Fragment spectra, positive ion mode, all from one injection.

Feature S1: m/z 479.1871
84.044 (4), 96.044 (2), 98.060 (4), 126.055 (25, C6H8NO2+), 138.055 (100, C7H8NO2+), 144.065 (21, C6H10NO3+), 168.065 (38, C8H10NO3+), 186.076 (42, C8H12NO4+), 202.078 (12), 204.087 (60, C8H14NO5+), 276.108 (2)
Likely (NAG)(NAM)-None, CC(=O)NC1C(OC2C(CO)OC(O)C(NC(C)=O)C2OC(C)C(=O)O)OC(CO)C(O)C1O or a close isomer (C19H32N2O13, [M+H-H2O]+). Likely class: Organooxygen compounds. (p = 0.82). It comes off at 106 s.
Candidates, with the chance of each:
0.48 (NAG)(NAM)-None, CC(=O)NC1C(OC2C(CO)OC(O)C(NC(C)=O)C2OC(C)C(=O)O)OC(CO)C(O)C1O as [M+H-H2O]+
0.07 (NAG)(anNAM)-None, CC(=O)NC1C(OC2C3COC(O3)C(NC(C)=O)C2OC(C)C(=O)O)OC(CO)C(O)C1O as [M+H]+
0.07 beta-MurNAc-(1->4)-GlcpNAc, CC(=O)NC1C(O)OC(CO)C(OC2OC(CO)C(O)C(OC(C)C(=O)O)C2NC(C)=O)C1O as [M+H-H2O]+
0.03 CC(=O)NC1C(OC(=O)C(C)OC2C(O)C(CO)OC(O)C2NC(C)=O)OC(CO)C(O)C1O as [M+H-H2O]+
0.35 none of these

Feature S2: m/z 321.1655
72.081 (46, C4H10N+), 84.044 (23, C4H6NO+), 103.039 (4), 118.086 (19, C5H12NO2+), 123.080 (5), 126.055 (16, C6H8NO2+), 138.055 (100, C7H8NO2+), 144.066 (23, C6H10NO3+), 160.060 (5, C6H10NO4+), 168.066 (38, C8H10NO3+), 184.097 (17, C9H14NO3+), 186.076 (46, C8H12NO4+), 188.092 (6, C8H14NO4+), 192.123 (8, C8H18NO4+), 202.078 (58), 203.080 (5), 203.086 (4), 258.134 (5, C12H20NO5+ (CH5NO2 lost)), 276.108 (43, C11H18NO7+ (C2H7N lost)), 303.155 (6, C13H23N2O6+ (H2O lost)), 304.139 (5, C13H22NO7+ (NH3 lost)), 321.166 (18, precursor)
C13H25N2O7+; most likely C13H24N2O7 as [M+H]+. No structure assigned. (p = 0.79). It comes off at 104 s.

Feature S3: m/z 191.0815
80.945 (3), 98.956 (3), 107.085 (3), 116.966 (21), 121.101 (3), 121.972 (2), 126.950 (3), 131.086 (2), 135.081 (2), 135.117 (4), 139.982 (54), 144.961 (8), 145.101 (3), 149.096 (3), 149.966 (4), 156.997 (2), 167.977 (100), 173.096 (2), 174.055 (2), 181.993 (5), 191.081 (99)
Ion formula probably C10H11N2O2+. This ion alone may not settle the call. Much of the strong signal is not assigned to this ion. It comes off at 105 s.

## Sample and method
Source given for the study: environmental samples
This injection: extract: PPL solid-phase extraction; method: laboratory 19; material: algae extract
Data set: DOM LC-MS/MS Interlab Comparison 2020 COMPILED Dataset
